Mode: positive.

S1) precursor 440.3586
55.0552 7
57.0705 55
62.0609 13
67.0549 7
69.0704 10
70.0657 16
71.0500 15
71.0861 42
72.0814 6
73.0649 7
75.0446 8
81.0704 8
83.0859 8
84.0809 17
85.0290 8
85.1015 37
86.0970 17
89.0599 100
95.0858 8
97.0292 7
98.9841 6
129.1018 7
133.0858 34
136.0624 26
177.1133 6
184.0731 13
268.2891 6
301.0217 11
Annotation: C22H50NO7+; most likely C22H46O7 as [M+NH4]+. No structure assigned. This scan alone may not settle the call.
Peak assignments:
  177.1133 = C8H17O4+
  133.0858 = C6H13O3+
  97.0292 = C5H5O2+
  95.0858 = C7H11+
  89.0599 = C4H9O2+
  85.1015 = C6H13+
  85.0290 = C4H5O2+
  83.0859 = C6H11+
  81.0704 = C6H9+
  75.0446 = C3H7O2+
  73.0649 = C4H9O+
  71.0861 = C5H11+
  71.0500 = C4H7O+
  69.0704 = C5H9+
  67.0549 = C5H7+
  57.0705 = C4H9+
  55.0552 = C4H7+
Ranked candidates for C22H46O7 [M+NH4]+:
  CCCCCCCCCCOCCOCCOCCOCCOCCOCCO 0.43
  CC(C)CCCCCCCOCCOCCOCCOCCOCCOCCO 0.04
  none of these 0.53

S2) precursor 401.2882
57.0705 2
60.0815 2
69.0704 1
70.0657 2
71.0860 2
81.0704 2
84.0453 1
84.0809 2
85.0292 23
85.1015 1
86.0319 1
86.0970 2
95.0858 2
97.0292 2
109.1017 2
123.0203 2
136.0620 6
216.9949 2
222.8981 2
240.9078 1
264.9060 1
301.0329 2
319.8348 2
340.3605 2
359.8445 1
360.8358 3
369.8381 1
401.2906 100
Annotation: Small ions: 136.0620 C5H6N5+, 109.1017 C8H13+, 97.0292 C5H5O2+, 95.0858 C7H11+, 86.0970 C5H12N+, 85.1015 C6H13+, 85.0292 C4H5O2+, 84.0809 C5H10N+, 84.0453 C4H6NO+, 81.0704 C6H9+, 71.0860 C5H11+, 70.0657 C4H8N+, 69.0704 C5H9+, 60.0815 C3H10N+, 57.0705 C4H9+. Often a marker: 136.0620 (protonated adenine), 85.0292 (the acylcarnitine marker); isomers are possible.

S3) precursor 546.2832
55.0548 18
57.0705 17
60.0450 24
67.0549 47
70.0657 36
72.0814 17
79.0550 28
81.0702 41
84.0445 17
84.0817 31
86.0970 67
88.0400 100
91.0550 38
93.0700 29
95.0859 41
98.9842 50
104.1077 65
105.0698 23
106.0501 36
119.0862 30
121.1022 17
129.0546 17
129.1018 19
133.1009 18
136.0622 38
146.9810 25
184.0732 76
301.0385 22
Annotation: A weak lead: LPS 20:4, C26H44NO9P, [M+H]+.
Peak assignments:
  184.0732 = C5H15NO4P+
  146.9810 = C3HNO6+•
  133.1009 = C10H13+
  129.0546 = C6H9O3+
  121.1022 = C9H13+
  119.0862 = C9H11+
  106.0501 = C3H8NO3+
  105.0698 = C8H9+
  104.1077 = C5H14NO+
  98.9842 = H4O4P+
  95.0859 = C7H11+
  93.0700 = C7H9+
  91.0550 = C7H7+
  88.0400 = C3H6NO2+
  86.0970 = C5H12N+
  84.0817 = C5H10N+
  84.0445 = C4H6NO+
  81.0702 = C6H9+
  79.0550 = C6H7+
  72.0814 = C4H10N+
  70.0657 = C4H8N+
  67.0549 = C5H7+
  60.0450 = C2H6NO+
  57.0705 = C4H9+
  55.0548 = C4H7+

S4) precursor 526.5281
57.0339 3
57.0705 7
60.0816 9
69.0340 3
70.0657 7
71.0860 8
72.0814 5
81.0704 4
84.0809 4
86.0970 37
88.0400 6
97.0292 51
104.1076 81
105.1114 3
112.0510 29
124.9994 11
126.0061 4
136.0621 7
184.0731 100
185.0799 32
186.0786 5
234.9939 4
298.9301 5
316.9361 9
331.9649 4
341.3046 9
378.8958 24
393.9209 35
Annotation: Small ions: 136.0621 C5H6N5+, 112.0510 C4H6N3O+, 104.1076 C5H14NO+, 97.0292 C5H5O2+, 88.0400 C3H6NO2+, 86.0970 C5H12N+, 71.0860 C5H11+, 70.0657 C4H8N+, 60.0816 C3H10N+, 57.0705 C4H9+. Often a marker: 104.1076 (choline); isomers are possible.

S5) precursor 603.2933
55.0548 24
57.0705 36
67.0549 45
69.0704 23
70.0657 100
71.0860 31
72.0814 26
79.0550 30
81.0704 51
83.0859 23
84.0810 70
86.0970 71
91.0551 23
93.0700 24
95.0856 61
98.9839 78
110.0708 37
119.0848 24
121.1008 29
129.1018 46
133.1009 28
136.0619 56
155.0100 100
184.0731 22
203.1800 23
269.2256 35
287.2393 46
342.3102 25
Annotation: Small ions: 136.0619 C5H6N5+, 95.0856 C7H11+, 93.0700 C7H9+, 91.0551 C7H7+, 86.0970 C5H12N+, 84.0810 C5H10N+, 83.0859 C6H11+, 81.0704 C6H9+, 79.0550 C6H7+, 72.0814 C4H10N+, 71.0860 C5H11+, 70.0657 C4H8N+, 69.0704 C5H9+, 67.0549 C5H7+, 57.0705 C4H9+, 55.0548 C4H7+. Often a marker: 136.0619 (protonated adenine), 91.0551 (benzyl or tropylium), 84.0810 (lysine or pipecolate immonium); isomers are possible.

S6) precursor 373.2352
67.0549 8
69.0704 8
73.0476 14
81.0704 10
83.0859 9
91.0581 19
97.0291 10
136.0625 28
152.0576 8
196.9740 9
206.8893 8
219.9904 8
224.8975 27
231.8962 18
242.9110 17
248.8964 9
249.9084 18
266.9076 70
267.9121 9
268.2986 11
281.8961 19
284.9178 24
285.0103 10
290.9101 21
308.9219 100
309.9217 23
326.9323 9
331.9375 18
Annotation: The ion is C18H38KO5+. Another ion of the same compound would help confirm this. Much of the strong signal is not assigned to this ion.

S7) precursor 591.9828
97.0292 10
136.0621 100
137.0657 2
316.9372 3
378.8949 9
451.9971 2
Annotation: Small ions: 136.0621 C5H6N5+, 97.0292 C5H5O2+. Often a marker: 136.0621 (protonated adenine); isomers are possible.

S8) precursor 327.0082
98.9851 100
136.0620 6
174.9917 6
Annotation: Best ion formula, uncertain: C9H19Cl3O4P+.

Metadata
Study organism: Rattus norvegicus
Acquired on: Thermo Q Exactive HF-X Orbitrap
This injection: method: positive ion mode, reversed phase HSS T3; chromatography: Reversed phase; ACQUITY UPLC HSS T3 (100 x 2.1mm,1.8um); material: Rat H9C2 cell line
Data set: The metabolic effects of succinylation and desuccinylation of HADHB at lysine 292
Accession: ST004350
